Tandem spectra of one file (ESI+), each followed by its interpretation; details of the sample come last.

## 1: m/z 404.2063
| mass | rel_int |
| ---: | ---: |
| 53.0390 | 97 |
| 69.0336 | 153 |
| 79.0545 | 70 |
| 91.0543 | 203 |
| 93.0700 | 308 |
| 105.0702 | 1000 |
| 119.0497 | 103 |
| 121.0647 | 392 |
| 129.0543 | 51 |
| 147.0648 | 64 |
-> Fragments with one fitting formula: 129.0543 C6H9O3+, 121.0647 C8H9O+, 105.0702 C8H9+, 93.0700 C7H9+, 91.0543 C7H7+, 79.0545 C6H7+, 69.0336 C4H5O+, 53.0390 C4H5+. Commonly read as 91.0543 (benzyl or tropylium), though other structures fit. No confident formula. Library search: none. Elutes at 3.8 min.

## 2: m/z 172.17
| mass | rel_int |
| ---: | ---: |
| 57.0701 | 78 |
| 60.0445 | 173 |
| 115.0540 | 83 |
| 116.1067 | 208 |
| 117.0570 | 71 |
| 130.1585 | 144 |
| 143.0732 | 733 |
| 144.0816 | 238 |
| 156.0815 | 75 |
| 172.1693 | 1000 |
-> Fragments with one fitting formula: 116.1067 C6H14NO+, 60.0445 C2H6NO+, 57.0701 C4H9+. No confident formula. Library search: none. Elutes at 4.0 min.

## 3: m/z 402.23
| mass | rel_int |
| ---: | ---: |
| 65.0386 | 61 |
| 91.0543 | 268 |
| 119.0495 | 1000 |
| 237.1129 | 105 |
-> Fragments with one fitting formula: 91.0543 C7H7+, 65.0386 C5H5+. Commonly read as 91.0543 (benzyl or tropylium), though other structures fit. No confident formula. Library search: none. Elutes at 3.6 min.

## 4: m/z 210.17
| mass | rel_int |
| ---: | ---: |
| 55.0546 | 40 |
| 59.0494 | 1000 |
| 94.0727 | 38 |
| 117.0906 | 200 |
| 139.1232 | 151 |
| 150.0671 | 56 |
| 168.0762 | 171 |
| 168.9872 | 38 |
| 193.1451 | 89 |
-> Fragments with one fitting formula: 139.1232 C8H15N2+. No confident formula. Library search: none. Elutes at 3.6 min.

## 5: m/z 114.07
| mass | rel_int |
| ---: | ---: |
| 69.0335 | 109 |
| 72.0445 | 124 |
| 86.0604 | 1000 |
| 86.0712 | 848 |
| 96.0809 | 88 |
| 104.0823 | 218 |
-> No confident formula. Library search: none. Elutes at 3.9 min.

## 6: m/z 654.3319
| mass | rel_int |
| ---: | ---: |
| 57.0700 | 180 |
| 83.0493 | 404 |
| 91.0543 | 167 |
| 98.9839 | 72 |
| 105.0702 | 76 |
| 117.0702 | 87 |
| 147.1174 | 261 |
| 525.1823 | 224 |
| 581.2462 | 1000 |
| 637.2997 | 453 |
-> Fragments with one fitting formula: 117.0702 C9H9+, 105.0702 C8H9+, 91.0543 C7H7+, 83.0493 C5H7O+, 57.0700 C4H9+. Commonly read as 91.0543 (benzyl or tropylium), though other structures fit. No confident formula. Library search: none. Elutes at 3.6 min.

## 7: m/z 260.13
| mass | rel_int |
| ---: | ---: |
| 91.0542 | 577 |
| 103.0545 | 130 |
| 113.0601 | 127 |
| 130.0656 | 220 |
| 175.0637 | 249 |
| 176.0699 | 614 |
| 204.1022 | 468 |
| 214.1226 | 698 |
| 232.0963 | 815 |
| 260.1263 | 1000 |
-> Fragments with one fitting formula: 130.0656 C9H8N+, 113.0601 C6H9O2+, 103.0545 C8H7+, 91.0542 C7H7+. Commonly read as 130.0656 (indole methylene), 91.0542 (benzyl or tropylium), though other structures fit. No confident formula. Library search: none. Elutes at 3.9 min.

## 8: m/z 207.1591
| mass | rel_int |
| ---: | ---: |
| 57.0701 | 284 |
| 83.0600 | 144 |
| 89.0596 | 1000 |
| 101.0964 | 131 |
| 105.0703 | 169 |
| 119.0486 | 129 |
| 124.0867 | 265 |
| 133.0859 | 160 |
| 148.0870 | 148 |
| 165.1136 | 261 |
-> Fragments with one fitting formula: 165.1136 C8H13N4+, 148.0870 C8H10N3+, 133.0859 C6H13O3+, 124.0867 C6H10N3+, 101.0964 C6H13O+, 89.0596 C4H9O2+, 83.0600 C4H7N2+, 57.0701 C4H9+. Commonly read as 133.0859 (polyethylene glycol unit), 89.0596 (polyethylene glycol unit), though other structures fit. No confident formula. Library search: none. Elutes at 3.7 min.

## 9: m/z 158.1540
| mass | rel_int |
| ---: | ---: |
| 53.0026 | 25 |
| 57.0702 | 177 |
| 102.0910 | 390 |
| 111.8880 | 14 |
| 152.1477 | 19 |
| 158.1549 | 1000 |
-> Fragments with one fitting formula: 102.0910 C5H12NO+, 57.0702 C4H9+. No confident formula. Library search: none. Elutes at 4.0 min.

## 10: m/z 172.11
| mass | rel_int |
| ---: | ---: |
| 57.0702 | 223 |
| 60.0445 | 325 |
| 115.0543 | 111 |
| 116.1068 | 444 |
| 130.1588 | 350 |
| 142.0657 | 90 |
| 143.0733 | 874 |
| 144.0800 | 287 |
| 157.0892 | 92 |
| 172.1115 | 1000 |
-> Fragments with one fitting formula: 60.0445 C2H6NO+, 57.0702 C4H9+. No confident formula. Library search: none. Elutes at 3.9 min.

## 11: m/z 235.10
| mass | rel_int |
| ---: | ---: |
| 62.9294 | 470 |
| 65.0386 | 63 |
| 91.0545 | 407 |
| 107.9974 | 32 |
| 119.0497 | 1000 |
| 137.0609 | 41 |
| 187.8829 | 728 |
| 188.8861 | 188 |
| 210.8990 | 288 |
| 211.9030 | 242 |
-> Fragments with one fitting formula: 91.0545 C7H7+, 65.0386 C5H5+. Commonly read as 91.0545 (benzyl or tropylium), though other structures fit. No confident formula. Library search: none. Elutes at 3.5 min.

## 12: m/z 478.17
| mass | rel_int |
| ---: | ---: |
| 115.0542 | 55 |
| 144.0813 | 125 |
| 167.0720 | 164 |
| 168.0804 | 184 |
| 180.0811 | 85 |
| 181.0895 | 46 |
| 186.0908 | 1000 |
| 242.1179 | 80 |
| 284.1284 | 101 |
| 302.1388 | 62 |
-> Fragments with one fitting formula: 144.0813 C10H10N+, 115.0542 C9H7+. No confident formula. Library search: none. Elutes at 4.0 min.

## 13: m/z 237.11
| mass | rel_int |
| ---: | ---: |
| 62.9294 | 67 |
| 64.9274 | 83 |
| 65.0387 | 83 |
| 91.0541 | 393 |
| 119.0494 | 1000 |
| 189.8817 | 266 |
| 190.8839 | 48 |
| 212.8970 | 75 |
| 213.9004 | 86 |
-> Fragments with one fitting formula: 65.0387 C5H5+. No confident formula. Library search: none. Elutes at 3.6 min.

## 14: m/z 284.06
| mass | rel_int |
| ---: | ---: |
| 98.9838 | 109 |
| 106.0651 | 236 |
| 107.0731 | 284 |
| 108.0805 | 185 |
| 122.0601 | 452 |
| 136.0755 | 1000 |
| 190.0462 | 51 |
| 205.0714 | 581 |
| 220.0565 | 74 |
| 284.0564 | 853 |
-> Fragments with one fitting formula: 136.0755 C8H10NO+, 122.0601 C7H8NO+, 108.0805 C7H10N+, 106.0651 C7H8N+. Commonly read as 136.0755 (tyrosine immonium), though other structures fit. No confident formula. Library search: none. Elutes at 3.7 min.

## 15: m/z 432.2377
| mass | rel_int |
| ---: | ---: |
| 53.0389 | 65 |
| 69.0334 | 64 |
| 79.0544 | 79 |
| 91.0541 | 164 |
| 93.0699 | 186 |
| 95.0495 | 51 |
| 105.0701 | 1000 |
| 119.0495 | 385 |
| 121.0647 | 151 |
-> Fragments with one fitting formula: 121.0647 C8H9O+, 105.0701 C8H9+, 95.0495 C6H7O+, 93.0699 C7H9+, 91.0541 C7H7+, 79.0544 C6H7+, 69.0334 C4H5O+, 53.0389 C4H5+. Commonly read as 91.0541 (benzyl or tropylium), though other structures fit. No confident formula. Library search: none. Elutes at 3.5 min.

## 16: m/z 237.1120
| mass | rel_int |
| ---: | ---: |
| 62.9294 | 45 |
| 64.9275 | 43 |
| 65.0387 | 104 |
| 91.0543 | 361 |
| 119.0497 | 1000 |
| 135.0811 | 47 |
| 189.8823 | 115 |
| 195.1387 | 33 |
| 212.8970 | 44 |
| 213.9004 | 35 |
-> Fragments with one fitting formula: 91.0543 C7H7+, 65.0387 C5H5+. Commonly read as 91.0543 (benzyl or tropylium), though other structures fit. No confident formula. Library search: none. Elutes at 3.8 min.

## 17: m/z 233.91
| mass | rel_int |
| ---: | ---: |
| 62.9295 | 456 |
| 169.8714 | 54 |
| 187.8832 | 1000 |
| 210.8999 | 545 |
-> Reads as inorganic or metal-containing ion. Elutes at 3.9 min.

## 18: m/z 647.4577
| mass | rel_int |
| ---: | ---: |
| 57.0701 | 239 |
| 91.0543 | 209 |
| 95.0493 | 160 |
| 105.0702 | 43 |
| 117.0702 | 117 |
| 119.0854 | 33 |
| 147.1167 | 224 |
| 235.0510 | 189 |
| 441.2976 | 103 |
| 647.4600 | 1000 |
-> Fragments with one fitting formula: 147.1167 C11H15+, 119.0854 C9H11+, 117.0702 C9H9+, 105.0702 C8H9+, 95.0493 C6H7O+, 91.0543 C7H7+, 57.0701 C4H9+. Commonly read as 91.0543 (benzyl or tropylium), though other structures fit. No confident formula. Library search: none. Elutes at 3.5 min.

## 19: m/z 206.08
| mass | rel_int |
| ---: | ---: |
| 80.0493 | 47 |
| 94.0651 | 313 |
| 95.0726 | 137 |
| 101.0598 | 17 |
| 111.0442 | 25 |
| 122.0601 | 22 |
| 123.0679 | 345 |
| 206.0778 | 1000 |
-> Fragments with one fitting formula: 122.0601 C7H8NO+, 111.0442 C6H7O2+, 94.0651 C6H8N+, 80.0493 C5H6N+. No confident formula. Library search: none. Elutes at 3.8 min.

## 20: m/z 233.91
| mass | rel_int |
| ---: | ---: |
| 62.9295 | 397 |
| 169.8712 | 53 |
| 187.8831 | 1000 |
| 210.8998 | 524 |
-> Reads as inorganic or metal-containing ion. Elutes at 3.6 min.

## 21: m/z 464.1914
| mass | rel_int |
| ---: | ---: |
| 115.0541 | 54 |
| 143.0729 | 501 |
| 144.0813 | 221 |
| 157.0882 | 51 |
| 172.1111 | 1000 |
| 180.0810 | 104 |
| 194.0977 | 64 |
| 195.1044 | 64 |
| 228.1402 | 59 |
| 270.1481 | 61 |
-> Fragments with one fitting formula: 144.0813 C10H10N+, 115.0541 C9H7+. No confident formula. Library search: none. Elutes at 3.7 min.

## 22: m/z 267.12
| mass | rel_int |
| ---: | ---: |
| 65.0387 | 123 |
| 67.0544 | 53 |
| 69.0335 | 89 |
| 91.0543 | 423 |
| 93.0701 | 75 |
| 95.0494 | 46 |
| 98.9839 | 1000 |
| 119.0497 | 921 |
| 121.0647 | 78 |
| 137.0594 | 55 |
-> Fragments with one fitting formula: 93.0701 C7H9+, 91.0543 C7H7+, 69.0335 C4H5O+, 67.0544 C5H7+, 65.0387 C5H5+. Commonly read as 91.0543 (benzyl or tropylium), though other structures fit. No confident formula. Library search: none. Elutes at 3.8 min.

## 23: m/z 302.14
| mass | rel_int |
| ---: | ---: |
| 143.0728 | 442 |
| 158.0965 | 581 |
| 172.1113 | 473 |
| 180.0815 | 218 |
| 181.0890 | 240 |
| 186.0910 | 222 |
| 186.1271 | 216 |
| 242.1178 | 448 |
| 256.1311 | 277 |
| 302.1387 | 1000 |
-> Fragments with one fitting formula: 158.0965 C11H12N+. No confident formula. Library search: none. Elutes at 3.6 min.

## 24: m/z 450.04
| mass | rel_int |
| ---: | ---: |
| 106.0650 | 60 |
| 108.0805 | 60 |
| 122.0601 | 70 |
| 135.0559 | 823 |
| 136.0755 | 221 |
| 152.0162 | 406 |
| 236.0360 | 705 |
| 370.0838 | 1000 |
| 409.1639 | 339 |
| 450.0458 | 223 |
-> Fragments with one fitting formula: 136.0755 C8H10NO+, 122.0601 C7H8NO+, 108.0805 C7H10N+, 106.0650 C7H8N+. Commonly read as 136.0755 (tyrosine immonium), though other structures fit. No confident formula. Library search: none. Elutes at 3.7 min.

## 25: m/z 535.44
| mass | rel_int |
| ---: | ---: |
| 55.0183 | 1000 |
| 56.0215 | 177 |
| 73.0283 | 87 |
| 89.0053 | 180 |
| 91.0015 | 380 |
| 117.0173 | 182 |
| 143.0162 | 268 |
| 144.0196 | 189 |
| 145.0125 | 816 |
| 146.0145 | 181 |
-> Fragments with one fitting formula: 73.0283 C3H5O2+, 55.0183 C3H3O+. No confident formula. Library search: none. Elutes at 3.8 min.

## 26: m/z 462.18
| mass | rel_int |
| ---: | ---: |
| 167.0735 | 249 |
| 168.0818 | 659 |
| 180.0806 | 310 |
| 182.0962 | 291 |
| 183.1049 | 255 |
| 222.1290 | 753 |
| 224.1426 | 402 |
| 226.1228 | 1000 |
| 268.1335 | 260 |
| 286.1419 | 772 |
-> No confident formula. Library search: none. Elutes at 3.8 min.

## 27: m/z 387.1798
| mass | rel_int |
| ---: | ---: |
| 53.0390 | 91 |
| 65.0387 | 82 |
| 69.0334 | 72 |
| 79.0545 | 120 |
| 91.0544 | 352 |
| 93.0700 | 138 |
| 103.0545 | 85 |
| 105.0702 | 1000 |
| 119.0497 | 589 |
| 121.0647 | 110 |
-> Fragments with one fitting formula: 121.0647 C8H9O+, 105.0702 C8H9+, 103.0545 C8H7+, 93.0700 C7H9+, 91.0544 C7H7+, 79.0545 C6H7+, 65.0387 C5H5+, 53.0390 C4H5+. Commonly read as 91.0544 (benzyl or tropylium), though other structures fit. No confident formula. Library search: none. Elutes at 3.5 min.

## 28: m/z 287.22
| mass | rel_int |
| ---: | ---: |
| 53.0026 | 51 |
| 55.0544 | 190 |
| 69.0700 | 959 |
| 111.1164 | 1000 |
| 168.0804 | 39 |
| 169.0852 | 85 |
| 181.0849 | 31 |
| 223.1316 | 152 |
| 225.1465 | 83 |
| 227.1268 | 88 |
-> Fragments with one fitting formula: 111.1164 C8H15+, 69.0700 C5H9+, 55.0544 C4H7+. No confident formula. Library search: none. Elutes at 3.5 min.

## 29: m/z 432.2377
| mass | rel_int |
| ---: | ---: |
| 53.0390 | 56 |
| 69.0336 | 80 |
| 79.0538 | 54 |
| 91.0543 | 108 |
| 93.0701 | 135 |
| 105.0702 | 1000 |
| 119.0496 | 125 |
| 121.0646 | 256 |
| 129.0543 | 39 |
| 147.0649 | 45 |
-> Fragments with one fitting formula: 121.0646 C8H9O+, 105.0702 C8H9+, 93.0701 C7H9+, 91.0543 C7H7+, 79.0538 C6H7+, 69.0336 C4H5O+, 53.0390 C4H5+. No confident formula. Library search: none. Elutes at 3.8 min.

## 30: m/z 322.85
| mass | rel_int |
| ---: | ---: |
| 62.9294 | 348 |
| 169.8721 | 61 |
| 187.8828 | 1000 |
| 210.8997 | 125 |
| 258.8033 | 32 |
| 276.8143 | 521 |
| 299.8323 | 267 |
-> Reads as inorganic or metal-containing ion. Elutes at 3.5 min.

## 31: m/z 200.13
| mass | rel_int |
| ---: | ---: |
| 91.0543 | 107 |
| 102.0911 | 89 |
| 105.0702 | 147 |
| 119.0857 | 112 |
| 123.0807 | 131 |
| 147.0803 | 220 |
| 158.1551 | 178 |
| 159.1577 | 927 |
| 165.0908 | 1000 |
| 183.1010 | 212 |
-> Fragments with one fitting formula: 123.0807 C8H11O+. No confident formula. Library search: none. Elutes at 3.8 min.

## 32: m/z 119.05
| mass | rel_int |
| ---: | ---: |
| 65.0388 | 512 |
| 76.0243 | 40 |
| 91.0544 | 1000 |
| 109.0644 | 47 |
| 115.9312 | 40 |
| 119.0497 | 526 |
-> Fragments with one fitting formula: 91.0544 C7H7+, 65.0388 C5H5+. Commonly read as 91.0544 (benzyl or tropylium), though other structures fit. No confident formula. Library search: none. Elutes at 3.6 min.

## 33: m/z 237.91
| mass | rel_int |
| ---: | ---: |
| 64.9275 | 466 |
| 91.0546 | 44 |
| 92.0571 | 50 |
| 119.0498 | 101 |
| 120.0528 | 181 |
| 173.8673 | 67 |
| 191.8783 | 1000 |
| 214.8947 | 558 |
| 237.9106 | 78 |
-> Reads as inorganic or metal-containing ion. Elutes at 3.7 min.

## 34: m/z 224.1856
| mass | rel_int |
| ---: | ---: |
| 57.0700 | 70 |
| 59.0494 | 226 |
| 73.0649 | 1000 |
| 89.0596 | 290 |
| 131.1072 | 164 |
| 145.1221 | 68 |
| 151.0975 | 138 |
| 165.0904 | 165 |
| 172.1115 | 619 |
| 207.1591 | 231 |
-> Fragments with one fitting formula: 151.0975 C7H11N4+. No confident formula. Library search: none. Elutes at 3.9 min.

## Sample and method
Organism or sample type: Homo sapiens
MS platform: Q Exactive
Study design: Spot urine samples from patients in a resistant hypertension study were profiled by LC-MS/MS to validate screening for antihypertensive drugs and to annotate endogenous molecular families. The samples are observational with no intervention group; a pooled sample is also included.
Sample: extract: chloroform/methanol/water (1:3:1); material: urine; smoking: NonSmoker; method: pHILIC, Q Exactive, positive mode MS/MS; clinical group: resistant hypertension patients
Data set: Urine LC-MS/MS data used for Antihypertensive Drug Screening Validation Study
